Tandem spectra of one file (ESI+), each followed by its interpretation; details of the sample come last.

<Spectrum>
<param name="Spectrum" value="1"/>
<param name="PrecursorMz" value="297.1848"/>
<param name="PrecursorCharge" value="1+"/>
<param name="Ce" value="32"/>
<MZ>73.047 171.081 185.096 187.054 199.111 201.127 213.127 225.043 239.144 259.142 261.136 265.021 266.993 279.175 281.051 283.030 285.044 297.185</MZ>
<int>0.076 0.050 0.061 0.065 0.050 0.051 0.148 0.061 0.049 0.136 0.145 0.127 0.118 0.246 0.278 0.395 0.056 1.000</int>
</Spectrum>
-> Ion formula probably C20H25O2+. The spectrum may be mixed. Elutes at 526 s.

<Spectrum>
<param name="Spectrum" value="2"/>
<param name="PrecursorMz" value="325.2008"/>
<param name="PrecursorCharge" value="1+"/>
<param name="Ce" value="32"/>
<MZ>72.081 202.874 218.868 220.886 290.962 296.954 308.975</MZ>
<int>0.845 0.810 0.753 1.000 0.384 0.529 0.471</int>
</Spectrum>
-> Ion formula probably C18H29O5+. Another ion of the same compound would help confirm this. Some main peaks are unassigned, so the spectrum may be mixed. The spectrum may be mixed. Elutes at 527 s.

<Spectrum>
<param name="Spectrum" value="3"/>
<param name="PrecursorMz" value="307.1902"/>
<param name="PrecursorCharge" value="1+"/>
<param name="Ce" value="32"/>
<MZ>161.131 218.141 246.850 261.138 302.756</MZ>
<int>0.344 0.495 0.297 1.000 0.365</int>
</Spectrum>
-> Ion formula C18H27O4+; adduct and structure open. A better scan would help confirm this. Some main peaks are unassigned, so the spectrum may be mixed. Elutes at 527 s.

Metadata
Sample origin: Homo sapiens
Mass spectrometer: Thermo Q Exactive HF-X Orbitrap
Study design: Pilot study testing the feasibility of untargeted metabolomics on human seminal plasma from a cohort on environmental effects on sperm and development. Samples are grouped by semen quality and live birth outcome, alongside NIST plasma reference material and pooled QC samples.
Sample: material: seminal plasma; birth outcome: Live birth; clinical group: low semen quality; chromatography: Reversed phase; Acquity UPLC HSS T3 C18 (100 x 2.1mm, 1.8um)
Title: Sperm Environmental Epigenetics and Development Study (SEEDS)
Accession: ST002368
